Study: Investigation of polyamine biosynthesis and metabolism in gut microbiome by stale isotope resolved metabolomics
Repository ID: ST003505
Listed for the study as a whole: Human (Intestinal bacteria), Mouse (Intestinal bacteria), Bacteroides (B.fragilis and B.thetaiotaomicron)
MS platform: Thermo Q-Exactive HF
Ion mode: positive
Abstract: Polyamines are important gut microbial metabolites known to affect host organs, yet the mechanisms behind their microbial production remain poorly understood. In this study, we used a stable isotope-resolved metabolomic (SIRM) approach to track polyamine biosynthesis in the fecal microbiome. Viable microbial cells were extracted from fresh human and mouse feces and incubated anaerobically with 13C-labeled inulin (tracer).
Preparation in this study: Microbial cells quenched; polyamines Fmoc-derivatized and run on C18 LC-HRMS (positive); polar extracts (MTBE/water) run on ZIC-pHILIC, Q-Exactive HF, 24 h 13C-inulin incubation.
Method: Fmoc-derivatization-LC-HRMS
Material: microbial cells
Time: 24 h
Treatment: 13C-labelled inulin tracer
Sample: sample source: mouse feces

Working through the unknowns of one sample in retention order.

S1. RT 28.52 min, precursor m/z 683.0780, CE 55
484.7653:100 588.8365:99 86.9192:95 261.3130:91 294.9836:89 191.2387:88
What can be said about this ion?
Likely inorganic or metal-containing ion. Estimated probability 0.65.

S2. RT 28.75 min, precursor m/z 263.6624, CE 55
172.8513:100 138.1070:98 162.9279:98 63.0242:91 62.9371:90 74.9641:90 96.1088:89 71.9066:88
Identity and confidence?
Likely inorganic or metal-containing ion. Estimated probability 0.65.

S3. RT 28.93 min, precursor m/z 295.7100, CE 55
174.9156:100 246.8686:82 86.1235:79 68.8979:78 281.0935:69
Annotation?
Likely inorganic or metal-containing ion. Estimated probability 0.65.

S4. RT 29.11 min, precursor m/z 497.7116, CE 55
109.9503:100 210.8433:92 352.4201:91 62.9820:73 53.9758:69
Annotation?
Likely inorganic or metal-containing ion. Estimated probability 0.65.

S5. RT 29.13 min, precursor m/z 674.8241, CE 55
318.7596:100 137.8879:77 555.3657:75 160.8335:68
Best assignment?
Likely inorganic or metal-containing ion. Estimated probability 0.65.

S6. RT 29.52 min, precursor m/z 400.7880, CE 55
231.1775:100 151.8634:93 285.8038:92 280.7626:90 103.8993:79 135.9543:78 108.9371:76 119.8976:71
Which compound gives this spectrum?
Likely inorganic or metal-containing ion. Estimated probability 0.65.

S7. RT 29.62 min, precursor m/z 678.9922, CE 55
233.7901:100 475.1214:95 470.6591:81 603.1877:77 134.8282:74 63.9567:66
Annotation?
Likely inorganic or metal-containing ion. Estimated probability 0.65.

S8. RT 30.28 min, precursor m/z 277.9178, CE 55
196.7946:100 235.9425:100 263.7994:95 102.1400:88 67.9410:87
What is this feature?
Likely inorganic or metal-containing ion. Estimated probability 0.65.

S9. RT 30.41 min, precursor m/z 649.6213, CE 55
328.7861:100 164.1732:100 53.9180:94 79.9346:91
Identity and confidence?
Likely inorganic or metal-containing ion. Estimated probability 0.65.

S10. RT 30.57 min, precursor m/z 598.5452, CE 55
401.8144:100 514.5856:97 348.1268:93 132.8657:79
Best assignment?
Likely inorganic or metal-containing ion. Estimated probability 0.65.

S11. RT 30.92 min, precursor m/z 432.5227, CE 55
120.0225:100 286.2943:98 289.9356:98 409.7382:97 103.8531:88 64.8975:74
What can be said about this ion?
Likely inorganic or metal-containing ion. Estimated probability 0.65.

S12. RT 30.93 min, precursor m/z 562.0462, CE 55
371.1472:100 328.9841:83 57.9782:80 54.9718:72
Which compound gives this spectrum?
Likely inorganic or metal-containing ion. Estimated probability 0.65.

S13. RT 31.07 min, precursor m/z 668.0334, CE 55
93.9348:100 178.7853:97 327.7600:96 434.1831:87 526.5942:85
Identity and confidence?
Likely inorganic or metal-containing ion. Estimated probability 0.65.

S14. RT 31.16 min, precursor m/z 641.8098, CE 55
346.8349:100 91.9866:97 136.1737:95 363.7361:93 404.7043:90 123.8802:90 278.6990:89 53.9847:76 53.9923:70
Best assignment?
Likely inorganic or metal-containing ion. Estimated probability 0.65.

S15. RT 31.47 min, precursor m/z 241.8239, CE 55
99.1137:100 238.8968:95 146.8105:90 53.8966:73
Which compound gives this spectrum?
Likely inorganic or metal-containing ion. Estimated probability 0.65.

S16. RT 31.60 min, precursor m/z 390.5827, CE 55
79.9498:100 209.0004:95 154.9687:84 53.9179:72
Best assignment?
Likely inorganic or metal-containing ion. Estimated probability 0.65.
